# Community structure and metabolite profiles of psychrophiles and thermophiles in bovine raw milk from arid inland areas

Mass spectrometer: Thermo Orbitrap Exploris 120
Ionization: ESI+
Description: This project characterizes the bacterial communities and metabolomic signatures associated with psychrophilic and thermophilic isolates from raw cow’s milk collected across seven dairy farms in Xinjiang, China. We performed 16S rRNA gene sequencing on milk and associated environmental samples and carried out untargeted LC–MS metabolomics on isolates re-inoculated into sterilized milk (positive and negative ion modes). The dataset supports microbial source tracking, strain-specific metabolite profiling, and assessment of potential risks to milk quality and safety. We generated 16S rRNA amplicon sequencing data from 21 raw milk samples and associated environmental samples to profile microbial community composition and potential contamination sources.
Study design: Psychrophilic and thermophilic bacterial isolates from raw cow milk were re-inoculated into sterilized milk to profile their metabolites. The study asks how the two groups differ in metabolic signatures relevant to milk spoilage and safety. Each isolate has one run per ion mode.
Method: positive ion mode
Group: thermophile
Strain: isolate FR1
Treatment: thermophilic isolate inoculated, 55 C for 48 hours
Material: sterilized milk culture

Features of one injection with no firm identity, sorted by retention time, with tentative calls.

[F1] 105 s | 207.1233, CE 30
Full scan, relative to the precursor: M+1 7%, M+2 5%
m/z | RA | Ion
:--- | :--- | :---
59.049 | 643 | C3H7O+
87.044 | 1000 | C4H7O2+
89.060 | 895 | C4H9O2+
149.061 | 264 | 
184.971 | 198 | 
Identity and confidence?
C9H19O5+; most likely C9H18O5 as [M+H]+. No structure assigned.
Chance of each structure for C9H18O5 [M+H]+: COCCOCCOCCOC(C)=O (13%); something else (87%)

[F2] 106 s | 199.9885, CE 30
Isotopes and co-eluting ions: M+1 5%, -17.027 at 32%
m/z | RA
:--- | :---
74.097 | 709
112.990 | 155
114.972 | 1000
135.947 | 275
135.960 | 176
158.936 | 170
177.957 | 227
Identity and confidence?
Likely inorganic or metal-containing ion.

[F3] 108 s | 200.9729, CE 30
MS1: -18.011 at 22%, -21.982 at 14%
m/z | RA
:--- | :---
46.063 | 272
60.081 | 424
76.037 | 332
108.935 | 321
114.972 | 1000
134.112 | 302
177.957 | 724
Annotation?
Likely inorganic or metal-containing ion. A better scan would help confirm this.

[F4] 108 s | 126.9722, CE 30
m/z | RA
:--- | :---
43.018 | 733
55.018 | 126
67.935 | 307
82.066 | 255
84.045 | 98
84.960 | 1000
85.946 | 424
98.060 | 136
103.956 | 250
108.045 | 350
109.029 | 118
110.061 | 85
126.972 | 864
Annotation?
Likely inorganic or metal-containing ion. The spectrum may be mixed.

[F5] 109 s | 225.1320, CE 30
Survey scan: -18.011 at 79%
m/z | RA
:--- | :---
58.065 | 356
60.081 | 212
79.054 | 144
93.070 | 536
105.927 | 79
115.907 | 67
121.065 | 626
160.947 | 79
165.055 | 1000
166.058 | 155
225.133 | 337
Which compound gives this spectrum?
Ion formula C12H18NO3+; adduct and structure open. The selected precursor is its M+1 isotope peak.

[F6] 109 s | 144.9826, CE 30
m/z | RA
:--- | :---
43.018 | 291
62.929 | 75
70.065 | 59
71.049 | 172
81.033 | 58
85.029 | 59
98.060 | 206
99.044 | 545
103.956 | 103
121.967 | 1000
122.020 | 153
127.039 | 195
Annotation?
Likely inorganic or metal-containing ion. A better scan would help confirm this. The spectrum may be mixed.

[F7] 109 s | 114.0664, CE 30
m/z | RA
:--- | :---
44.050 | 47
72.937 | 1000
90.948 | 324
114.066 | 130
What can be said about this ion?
Ion formula probably C4H8N3O+. Some main peaks are unassigned, so the spectrum may be mixed. The spectrum may be mixed.

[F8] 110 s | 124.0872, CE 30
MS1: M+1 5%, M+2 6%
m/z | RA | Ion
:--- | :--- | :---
42.034 | 472 | C2H4N+
80.952 | 54 | 
82.014 | 98 | 
100.025 | 129 | 
124.087 | 1000 | C6H10N3+ precursor
What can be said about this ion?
Ion formula probably C6H10N3+.

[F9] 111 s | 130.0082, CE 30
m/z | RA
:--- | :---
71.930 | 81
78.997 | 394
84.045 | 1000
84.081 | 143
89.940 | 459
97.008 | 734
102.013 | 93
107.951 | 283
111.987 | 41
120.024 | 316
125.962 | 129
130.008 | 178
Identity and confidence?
Likely aluminium adduct ion: AlC3H5NO3+. The spectrum may be mixed.

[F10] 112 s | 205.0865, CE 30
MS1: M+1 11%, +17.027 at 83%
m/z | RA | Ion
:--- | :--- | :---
46.849 | 119 | 
104.589 | 140 | 
149.024 | 1000 | C8H5O3+
180.325 | 110 | 
What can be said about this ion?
Ion formula C12H13O3+; adduct and structure open. A better scan would help confirm this.
Chance of each structure for C12H14O4 [M+H-H2O]+: Monobutyl phthalate, CCCCOC(=O)c1ccccc1C(=O)O (13%); something else (87%)

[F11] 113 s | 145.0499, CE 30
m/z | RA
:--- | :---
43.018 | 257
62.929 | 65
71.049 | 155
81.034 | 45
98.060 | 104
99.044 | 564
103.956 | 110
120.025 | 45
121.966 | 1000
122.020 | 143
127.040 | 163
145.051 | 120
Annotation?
Ion formula C6H9O4+; adduct and structure open. Some main peaks are unassigned, so the spectrum may be mixed. The spectrum may be mixed.

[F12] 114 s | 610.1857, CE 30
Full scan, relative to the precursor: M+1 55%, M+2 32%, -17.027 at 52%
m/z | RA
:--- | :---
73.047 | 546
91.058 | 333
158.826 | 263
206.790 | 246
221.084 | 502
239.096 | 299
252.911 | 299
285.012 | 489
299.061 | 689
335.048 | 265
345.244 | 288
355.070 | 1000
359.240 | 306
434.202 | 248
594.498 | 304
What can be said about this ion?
Likely siloxane background ion. A better scan would help confirm this.

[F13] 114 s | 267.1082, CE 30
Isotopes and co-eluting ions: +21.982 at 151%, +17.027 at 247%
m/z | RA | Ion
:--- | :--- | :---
58.059 | 186 | 
103.039 | 1000 | C4H7O3+
234.902 | 232 | 
244.888 | 274 | 
Annotation?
Ion formula probably C10H19O8+.

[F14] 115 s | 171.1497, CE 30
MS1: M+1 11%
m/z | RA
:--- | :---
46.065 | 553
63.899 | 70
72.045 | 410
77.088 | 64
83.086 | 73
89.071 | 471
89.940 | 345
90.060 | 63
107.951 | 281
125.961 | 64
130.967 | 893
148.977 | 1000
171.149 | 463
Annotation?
Ion formula probably C9H19N2O+. Some main peaks are unassigned, so the spectrum may be mixed.

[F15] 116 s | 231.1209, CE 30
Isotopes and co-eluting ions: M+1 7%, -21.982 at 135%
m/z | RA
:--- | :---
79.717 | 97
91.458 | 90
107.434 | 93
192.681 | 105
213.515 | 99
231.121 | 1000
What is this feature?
Ion formula C9H20NaO5+; adduct and structure open. Another ion of the same compound would help confirm this.

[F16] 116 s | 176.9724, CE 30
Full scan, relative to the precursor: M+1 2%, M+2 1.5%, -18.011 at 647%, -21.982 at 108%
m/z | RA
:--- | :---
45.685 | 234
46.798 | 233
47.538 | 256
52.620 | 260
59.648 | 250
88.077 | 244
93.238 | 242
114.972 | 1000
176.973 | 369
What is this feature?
Likely inorganic or metal-containing ion. A better scan would help confirm this.

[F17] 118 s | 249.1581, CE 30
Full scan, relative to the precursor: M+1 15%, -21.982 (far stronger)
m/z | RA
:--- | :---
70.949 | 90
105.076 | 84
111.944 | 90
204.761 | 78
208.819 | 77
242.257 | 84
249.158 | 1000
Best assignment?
Ion formula C12H22N2NaO2+; adduct and structure open. Another ion of the same compound would help confirm this.

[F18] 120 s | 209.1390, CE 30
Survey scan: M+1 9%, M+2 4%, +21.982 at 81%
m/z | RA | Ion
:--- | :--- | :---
59.049 | 519 | C3H7O+
61.890 | 150 | 
72.977 | 153 | 
89.060 | 1000 | C4H9O2+
96.081 | 976 | 
118.002 | 131 | 
133.087 | 192 | C6H13O3+
149.059 | 187 | 
Identity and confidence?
[M+H]+ of C9H20O5; best candidate, uncertain: COCCOCCOCCOCCO. Likely class: Organooxygen compounds.
Chance of each structure for C9H20O5 [M+H]+: COCCOCCOCCOCCO (56%); 1-methoxy-2-[2-(2-methoxyethoxymethoxy)ethoxy]ethane, COCCOCCOCOCCOC (7%); 3-[2-[2-(2-hydroxyethoxy)ethoxy]ethoxy]propan-1-ol, OCCCOCCOCCOCCO (in silico) (3%); something else (34%)

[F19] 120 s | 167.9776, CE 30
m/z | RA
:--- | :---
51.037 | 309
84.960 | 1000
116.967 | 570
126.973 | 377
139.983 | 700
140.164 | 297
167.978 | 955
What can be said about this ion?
Likely inorganic or metal-containing ion.

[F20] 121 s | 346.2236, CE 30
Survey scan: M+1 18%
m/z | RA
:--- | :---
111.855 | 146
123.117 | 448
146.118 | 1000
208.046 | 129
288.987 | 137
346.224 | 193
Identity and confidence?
Candidate ion formulas, none certain: C17H32NO6+ (score 0.71, explains 60%). If C17H32NO6+: fragments: 146.118 C7H16NO2+, 123.117 C9H15+. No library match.

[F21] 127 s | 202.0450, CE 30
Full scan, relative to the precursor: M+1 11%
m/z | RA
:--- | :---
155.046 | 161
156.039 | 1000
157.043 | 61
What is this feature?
Ion formula C9H11ClNO2+; adduct and structure open. The selected precursor is its M+2 isotope peak.

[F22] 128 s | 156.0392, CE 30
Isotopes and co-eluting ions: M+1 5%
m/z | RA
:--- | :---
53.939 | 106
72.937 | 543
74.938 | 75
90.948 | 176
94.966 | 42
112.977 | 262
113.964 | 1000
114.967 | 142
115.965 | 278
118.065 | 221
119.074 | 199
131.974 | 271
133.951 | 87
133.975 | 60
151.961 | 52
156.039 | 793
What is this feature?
Likely inorganic or metal-containing ion.
